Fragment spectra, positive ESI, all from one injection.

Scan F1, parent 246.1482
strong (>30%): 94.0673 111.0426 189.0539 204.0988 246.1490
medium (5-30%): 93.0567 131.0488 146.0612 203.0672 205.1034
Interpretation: Ion formula C15H20NO2+; adduct and structure open. This scan alone may not settle the call. tR 5.9 min.

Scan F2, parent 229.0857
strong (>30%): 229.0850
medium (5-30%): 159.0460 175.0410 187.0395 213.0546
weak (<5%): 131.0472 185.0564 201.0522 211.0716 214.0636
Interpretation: Ion formula C14H13O3+; adduct and structure open. This scan alone may not settle the call. tR 5.9 min.

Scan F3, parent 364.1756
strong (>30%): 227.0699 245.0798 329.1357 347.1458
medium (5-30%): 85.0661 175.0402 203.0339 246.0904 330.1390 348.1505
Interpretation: Ion formula probably C19H26NO6+. This scan alone may not settle the call. tR 5.9 min.

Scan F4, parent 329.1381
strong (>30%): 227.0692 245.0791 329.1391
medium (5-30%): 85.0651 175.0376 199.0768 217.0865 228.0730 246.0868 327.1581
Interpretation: Ion formula C19H21O5+; adduct and structure open. This scan alone may not settle the call. tR 5.9 min.

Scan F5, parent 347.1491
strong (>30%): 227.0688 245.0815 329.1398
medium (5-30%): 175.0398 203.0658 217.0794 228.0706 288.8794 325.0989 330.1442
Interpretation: Ion formula probably C19H23O6+. This scan alone may not settle the call. tR 5.9 min.

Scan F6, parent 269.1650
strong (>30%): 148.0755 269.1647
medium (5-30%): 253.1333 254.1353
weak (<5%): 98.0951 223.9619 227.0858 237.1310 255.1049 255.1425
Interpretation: Tentatively Michler`s ketone, CN(C)c1ccc(C(=O)c2ccc(N(C)C)cc2)cc1 (C17H20N2O, [M+H]+). Class: Benzene and substituted derivatives. This scan alone may not settle the call. tR 5.9 min.
Ranked candidates for C17H20N2O [M+H]+: 0.54 Michler`s ketone, CN(C)c1ccc(C(=O)c2ccc(N(C)C)cc2)cc1; 0.03 1,3-diethyldiphenylurea, CCN(C(=O)N(CC)c1ccccc1)c1ccccc1; 0.43 not listed

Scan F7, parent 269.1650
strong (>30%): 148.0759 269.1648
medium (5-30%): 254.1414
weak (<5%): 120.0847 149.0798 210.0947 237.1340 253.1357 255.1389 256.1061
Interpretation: Ion C17H21N2O+, likely [M+H]+ of C17H20N2O; structure open. This scan alone may not settle the call. tR 6.0 min.
Ranked candidates for C17H20N2O [M+H]+: 0.35 Michler`s ketone, CN(C)c1ccc(C(=O)c2ccc(N(C)C)cc2)cc1; 0.65 not listed

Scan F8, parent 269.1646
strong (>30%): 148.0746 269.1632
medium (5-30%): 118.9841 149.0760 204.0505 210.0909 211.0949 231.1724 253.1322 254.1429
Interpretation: Tentatively Michler`s ketone, CN(C)c1ccc(C(=O)c2ccc(N(C)C)cc2)cc1 (C17H20N2O, [M+H]+). Class: Benzene and substituted derivatives. tR 6.0 min.
Ranked candidates for C17H20N2O [M+H]+: 0.61 Michler`s ketone, CN(C)c1ccc(C(=O)c2ccc(N(C)C)cc2)cc1; 0.04 N-[4-[[4-(dimethylamino)phenyl]methyl]phenyl]acetamide, CC(=O)Nc1ccc(Cc2ccc(N(C)C)cc2)cc1; 0.35 not listed

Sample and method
Source: Citrus sinensis
Instrument: maXis 4G
Preparation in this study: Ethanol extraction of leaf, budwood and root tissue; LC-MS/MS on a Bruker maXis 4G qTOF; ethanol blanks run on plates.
Extract: ethanol
Strain: Parson Brown scion
Disease rating: 3.5
Health: Sick
Setting: orchard grove
Genotype: rootstock Sour Orange
Material: Leaf
Dataset: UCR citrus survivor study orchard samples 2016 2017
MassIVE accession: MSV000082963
